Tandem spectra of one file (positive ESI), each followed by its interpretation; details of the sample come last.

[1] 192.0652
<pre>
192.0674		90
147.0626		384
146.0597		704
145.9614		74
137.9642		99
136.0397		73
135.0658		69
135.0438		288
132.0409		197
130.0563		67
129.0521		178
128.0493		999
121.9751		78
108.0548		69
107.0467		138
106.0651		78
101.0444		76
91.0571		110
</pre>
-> Losses from the precursor: CH2O2 to 146.0597, CH2O2 + H2O to 128.0493. Assigned ions: 146.0597 C9H8NO+, 135.0438 C8H7O2+, 128.0493 C9H6N+, 106.0651 C7H8N+. C10H10NO3+; most likely C10H9NO3 as [M+H]+. No structure assigned. (p = 0.90). RT 3.1 min.
Ranked candidates for C10H9NO3 [M+H]+: 0.26 (2-oxo-2,3-dihydro-1H-indol-3-yl)acetic acid, O=C(O)CC1C(O)=Nc2ccccc21; 0.74 something else

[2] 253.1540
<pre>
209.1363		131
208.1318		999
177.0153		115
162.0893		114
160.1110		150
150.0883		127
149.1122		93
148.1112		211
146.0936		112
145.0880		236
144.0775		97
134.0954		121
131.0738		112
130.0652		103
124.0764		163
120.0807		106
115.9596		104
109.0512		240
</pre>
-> Losses from the precursor: CH3NO to 208.1318, C3H9NO2 to 162.0893. Small ions: 160.1110 C11H14N+, 148.1112 C10H14N+, 134.0954 C9H12N+, 124.0764 C7H10NO+, 120.0807 C8H10N+. Formula candidates: C13H21N2O3+ (66% of fragment height). RT 3.3 min.

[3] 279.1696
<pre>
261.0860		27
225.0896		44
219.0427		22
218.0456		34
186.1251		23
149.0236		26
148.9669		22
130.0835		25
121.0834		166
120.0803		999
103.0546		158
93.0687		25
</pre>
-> Tentatively Phenylalanylisoleucine, CCC(C)C(NC(=O)C(N)Cc1ccccc1)C(=O)O or a related isomer (C15H22N2O3, [M+H]+). Class: Carboxylic acids and derivatives. A better scan would help confirm this. (p = 0.54). RT 3.4 min.
Ranked candidates for C15H22N2O3 [M+H]+: 0.13 Phenylalanylisoleucine, CCC(C)C(NC(=O)C(N)Cc1ccccc1)C(=O)O; 0.10 H-Phe-Leu-OH, CC(C)CC(NC(=O)C(N)Cc1ccccc1)C(=O)O; 0.77 something else

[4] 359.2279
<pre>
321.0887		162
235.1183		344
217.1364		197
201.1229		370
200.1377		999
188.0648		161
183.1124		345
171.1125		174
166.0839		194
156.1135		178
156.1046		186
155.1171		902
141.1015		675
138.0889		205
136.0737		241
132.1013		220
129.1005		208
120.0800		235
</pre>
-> Best ion formula, uncertain: C16H31N4O5+. A better scan would help confirm this. (p = 0.72). RT 3.5 min.

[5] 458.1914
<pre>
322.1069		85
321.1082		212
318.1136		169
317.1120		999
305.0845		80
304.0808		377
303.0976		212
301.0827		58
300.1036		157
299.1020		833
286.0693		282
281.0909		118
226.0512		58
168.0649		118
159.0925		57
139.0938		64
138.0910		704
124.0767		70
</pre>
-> Assigned ions: 317.1120 C16H17N2O5+, 299.1020 C16H15N2O4+, 138.0910 C8H12NO+. Best ion formula, uncertain: C23H28N3O7+. (p = 0.82). RT 3.7 min.

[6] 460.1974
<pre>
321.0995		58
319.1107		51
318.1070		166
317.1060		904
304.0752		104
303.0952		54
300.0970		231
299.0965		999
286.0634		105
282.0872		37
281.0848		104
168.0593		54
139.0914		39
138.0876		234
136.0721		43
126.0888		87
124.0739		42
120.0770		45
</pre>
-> Best ion formula, uncertain: C23H28N3O7+. The selected precursor is its M+2 isotope peak. RT 3.8 min.

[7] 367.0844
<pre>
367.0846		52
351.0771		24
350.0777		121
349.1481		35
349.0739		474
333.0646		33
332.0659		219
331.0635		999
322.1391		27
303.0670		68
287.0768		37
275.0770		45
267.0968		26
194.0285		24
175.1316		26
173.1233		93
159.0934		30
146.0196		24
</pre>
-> Losses from the precursor: H2O to 349.0739, 2 H2O to 331.0635. Formula candidates: C16H17FN2O5P+ (73% of fragment height). The first would be C16H16FN2O5P as [M+H]+. RT 3.9 min.

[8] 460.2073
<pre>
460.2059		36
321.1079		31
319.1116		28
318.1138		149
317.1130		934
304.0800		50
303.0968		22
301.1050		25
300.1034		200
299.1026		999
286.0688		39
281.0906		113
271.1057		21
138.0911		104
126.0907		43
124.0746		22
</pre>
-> Fragment formulas: 317.1130 C16H17N2O5+, 299.1026 C16H15N2O4+, 281.0906 C16H13N2O3+, 138.0911 C8H12NO+. Best ion formula, uncertain: C23H30N3O7+. (p = 0.73). RT 3.9 min.

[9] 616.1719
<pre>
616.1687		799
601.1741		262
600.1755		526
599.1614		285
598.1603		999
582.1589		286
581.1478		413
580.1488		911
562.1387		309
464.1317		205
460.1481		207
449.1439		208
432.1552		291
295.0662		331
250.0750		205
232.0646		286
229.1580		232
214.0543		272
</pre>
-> Losses from the precursor: H2O to 598.1603, 2 H2O to 580.1488, 3 H2O to 562.1387. Formula candidates: C32H30ClF3NO6+ (95% of fragment height); C33H25F3N3O6+ (95% of fragment height); C33H28F2N3O5S+ (95% of fragment height). RT 4.4 min.

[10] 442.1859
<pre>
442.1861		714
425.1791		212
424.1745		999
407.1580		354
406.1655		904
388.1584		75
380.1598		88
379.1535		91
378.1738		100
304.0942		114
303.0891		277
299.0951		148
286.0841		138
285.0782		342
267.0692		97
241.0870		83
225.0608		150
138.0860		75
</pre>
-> Losses from the precursor: H2O to 424.1745, 2 H2O to 406.1655. Assigned ions: 424.1745 C24H26NO6+, 406.1655 C24H24NO5+, 379.1535 C23H23O5+. Best ion formula, uncertain: C24H28NO7+. (p = 0.55). RT 4.6 min.

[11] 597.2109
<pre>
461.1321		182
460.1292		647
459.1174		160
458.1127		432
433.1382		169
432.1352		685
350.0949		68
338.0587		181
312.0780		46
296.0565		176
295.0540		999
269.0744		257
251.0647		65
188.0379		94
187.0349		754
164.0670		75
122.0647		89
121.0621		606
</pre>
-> Formula candidates: C21H38N2NaO16+ (97% of fragment height). RT 4.9 min.

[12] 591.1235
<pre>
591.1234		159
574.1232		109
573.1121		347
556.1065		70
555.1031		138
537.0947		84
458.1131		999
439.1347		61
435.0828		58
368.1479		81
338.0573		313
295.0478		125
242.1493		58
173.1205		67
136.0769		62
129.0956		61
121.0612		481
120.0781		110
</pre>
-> Losses from the precursor: H2O to 573.1121, 2 H2O to 555.1031. RT 4.9 min.

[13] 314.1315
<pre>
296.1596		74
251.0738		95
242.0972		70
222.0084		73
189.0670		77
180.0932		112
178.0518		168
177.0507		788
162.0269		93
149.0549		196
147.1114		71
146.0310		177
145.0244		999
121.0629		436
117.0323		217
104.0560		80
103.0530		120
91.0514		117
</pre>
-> Small ions: 147.1114 C6H15N2O2+. RT 5.1 min.

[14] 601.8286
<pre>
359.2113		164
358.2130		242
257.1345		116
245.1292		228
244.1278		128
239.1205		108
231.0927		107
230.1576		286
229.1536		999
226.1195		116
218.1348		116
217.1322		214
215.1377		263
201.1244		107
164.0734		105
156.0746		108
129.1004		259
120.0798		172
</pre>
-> Small ions: 120.0798 C8H10N+. Commonly read as 120.0798 (phenylalanine immonium), though other structures fit. RT 5.3 min.

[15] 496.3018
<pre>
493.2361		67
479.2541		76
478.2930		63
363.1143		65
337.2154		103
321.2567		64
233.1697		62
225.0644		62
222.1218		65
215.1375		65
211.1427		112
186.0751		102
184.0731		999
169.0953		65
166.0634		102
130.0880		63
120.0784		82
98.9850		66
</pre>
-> Best ion formula, uncertain: C23H47NO8P+. Class: Glycerophospholipids. (p = 0.80). RT 5.3 min.

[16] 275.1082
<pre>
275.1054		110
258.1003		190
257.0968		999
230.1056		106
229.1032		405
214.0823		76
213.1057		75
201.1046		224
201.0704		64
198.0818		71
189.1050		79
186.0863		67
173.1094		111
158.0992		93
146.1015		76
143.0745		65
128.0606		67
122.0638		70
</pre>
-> Losses from the precursor: H2O to 257.0968, CH2O2 to 229.1032. RT 5.3 min.

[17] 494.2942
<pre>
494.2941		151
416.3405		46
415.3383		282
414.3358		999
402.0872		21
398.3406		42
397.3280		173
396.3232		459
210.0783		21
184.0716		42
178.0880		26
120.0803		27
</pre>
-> Losses from the precursor: SO3 to 414.3358. Peaks explained: 414.3358 C27H44NO2+, 396.3232 C27H42NO+. C27H44NO5S+; most likely C27H43NO5S as [M+H]+. No structure assigned. (p = 0.79). RT 5.5 min.

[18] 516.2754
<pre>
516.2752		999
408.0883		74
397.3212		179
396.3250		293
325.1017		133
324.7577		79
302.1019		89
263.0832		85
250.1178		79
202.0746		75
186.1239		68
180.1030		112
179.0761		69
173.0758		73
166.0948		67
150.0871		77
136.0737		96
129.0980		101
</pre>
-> C27H43NNaO5S+; most likely C27H43NO5S as [M+Na]+. No structure assigned. This ion alone may not settle the call. (p = 0.76). RT 5.5 min.

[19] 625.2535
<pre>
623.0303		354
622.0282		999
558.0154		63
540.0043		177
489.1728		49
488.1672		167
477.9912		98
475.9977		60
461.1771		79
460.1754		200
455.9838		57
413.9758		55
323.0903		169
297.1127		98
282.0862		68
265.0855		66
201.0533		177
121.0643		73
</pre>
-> C36H37N2O8+; most likely C36H36N2O8 as [M+H]+. No structure assigned. Much of the strong signal is not assigned to this ion. RT 5.6 min.

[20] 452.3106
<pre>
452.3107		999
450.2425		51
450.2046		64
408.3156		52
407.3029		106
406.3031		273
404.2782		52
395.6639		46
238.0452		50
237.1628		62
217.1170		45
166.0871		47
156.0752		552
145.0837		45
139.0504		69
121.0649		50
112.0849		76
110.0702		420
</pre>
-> Losses from the precursor: CH2O2 to 406.3031. C24H42N3O5+; most likely C24H41N3O5 as [M+H]+. No structure assigned. (p = 0.80). RT 5.6 min.
Ranked candidates for C24H41N3O5 [M+H]+: 0.11 O=C(O)CCCCCCCCCCCCCCCCC(=O)NC(Cc1cnc[nH]1)C(=O)O (in silico); 0.89 something else

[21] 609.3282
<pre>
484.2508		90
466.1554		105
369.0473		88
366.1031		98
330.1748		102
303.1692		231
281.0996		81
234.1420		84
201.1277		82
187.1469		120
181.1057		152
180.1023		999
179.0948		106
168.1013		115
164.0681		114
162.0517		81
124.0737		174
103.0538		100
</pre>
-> C33H45N4O7+; most likely C33H44N4O7 as [M+H]+. No structure assigned. Class: Tetrapyrroles and derivatives. A better scan would help confirm this. (p = 0.81). RT 5.8 min.
Ranked candidates for C33H44N4O7 [M+H]+: 0.25 CCC1=C(C)C(Cc2[nH]c(Cc3[nH]c(CC4NC(=O)C(C)=C4CCO)c(C)c3CCC(=O)O)c(CCC(=O)O)c2C)NC1=O; 0.03 CC=C1C(=O)NC(Cc2[nH]c(Cc3[nH]c(=CC4NC(=O)C(C)C4CC)c(=CO)c3CCC(=O)O)c(CCC(=O)O)c2C)C1C; 0.03 CCC1C(=O)NC(Cc2[nH]c(Cc3[nH]c(C=C4NC(=O)C(C)C4CC)c(C)c3CCC(=O)O)c(CCC(=O)O)c2C)C1=CO; 0.69 something else

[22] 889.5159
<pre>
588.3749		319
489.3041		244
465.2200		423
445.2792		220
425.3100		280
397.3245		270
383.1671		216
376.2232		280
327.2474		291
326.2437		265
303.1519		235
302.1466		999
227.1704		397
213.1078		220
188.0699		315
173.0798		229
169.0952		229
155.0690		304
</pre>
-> Peaks explained: 326.2437 C17H32N3O3+, 227.1704 C8H19N8+, 188.0699 C11H10NO2+, 155.0690 C8H11O3+. Tentatively CC(C)CC(N)C(=O)NC(CC(C)C)C(=O)NC(C(=O)NC(C(=O)NC(Cc1ccc(O)cc1)C(=O)N1CCCC1C(=O)NC(Cc1c[nH]c2ccccc12)C(=O)O)C(C)C)C(C)C or a related isomer (C47H68N8O9, [M+H]+). Class: Polypeptides. (p = 0.50). RT 5.8 min.
Ranked candidates for C47H68N8O9 [M+H]+: 0.24 CC(C)CC(N)C(=O)NC(CC(C)C)C(=O)NC(C(=O)NC(C(=O)NC(Cc1ccc(O)cc1)C(=O)N1CCCC1C(=O)NC(Cc1c[nH]c2ccccc12)C(=O)O)C(C)C)C(C)C; 0.76 something else

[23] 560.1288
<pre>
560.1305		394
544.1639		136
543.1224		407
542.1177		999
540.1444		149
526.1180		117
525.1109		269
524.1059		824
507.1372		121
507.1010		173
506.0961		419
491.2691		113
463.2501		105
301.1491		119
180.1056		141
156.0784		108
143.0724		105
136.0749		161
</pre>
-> Losses from the precursor: H2O to 542.1177, 2 H2O to 524.1059, 3 H2O to 506.0961. Formula candidates: C25H23FN3O11+ (77% of fragment height). RT 5.8 min.

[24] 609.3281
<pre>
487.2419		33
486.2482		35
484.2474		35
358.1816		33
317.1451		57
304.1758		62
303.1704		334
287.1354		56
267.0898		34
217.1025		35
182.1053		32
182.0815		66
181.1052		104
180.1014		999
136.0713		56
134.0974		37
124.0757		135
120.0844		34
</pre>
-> C33H45N4O7+; most likely C33H44N4O7 as [M+H]+. No structure assigned. Class: Tetrapyrroles and derivatives. (p = 0.82). RT 5.9 min.
Ranked candidates for C33H44N4O7 [M+H]+: 0.30 CCC1=C(C)C(Cc2[nH]c(Cc3[nH]c(CC4NC(=O)C(C)=C4CCO)c(C)c3CCC(=O)O)c(CCC(=O)O)c2C)NC1=O; 0.04 CC=C1C(=O)NC(Cc2[nH]c(Cc3[nH]c(=CC4NC(=O)C(C)C4CC)c(=CO)c3CCC(=O)O)c(CCC(=O)O)c2C)C1C; 0.04 CCC1C(=O)NC(Cc2[nH]c(Cc3[nH]c(C=C4NC(=O)C(C)C4CC)c(C)c3CCC(=O)O)c(CCC(=O)O)c2C)C1=CO; 0.62 something else

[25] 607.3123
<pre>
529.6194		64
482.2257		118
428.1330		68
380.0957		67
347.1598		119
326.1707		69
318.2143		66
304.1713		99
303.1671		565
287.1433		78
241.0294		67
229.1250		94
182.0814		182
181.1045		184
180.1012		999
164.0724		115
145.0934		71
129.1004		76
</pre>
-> Peaks explained: 347.1598 C18H23N2O5+, 182.0814 C9H12NO3+, 180.1012 C10H14NO2+. C33H43N4O7+; most likely C33H42N4O7 as [M+H]+. No structure assigned. Class: Tetrapyrroles and derivatives. (p = 0.77). RT 5.9 min.

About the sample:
Sample origin: Homo sapiens
Acquired on: maXis
Preparation in this study: C18 reversed-phase LC-MS/MS, positive polarity, maXis instrument.
Clinical group: inflammatory bowel disease
Method: C18 LC-MS/MS, positive mode, maXis
Material: stool
Data set: IBD Biobank Stool Samples - C18-LC-MS/MS Positive Polarity
Tags: Human, IBD, Stool
MassIVE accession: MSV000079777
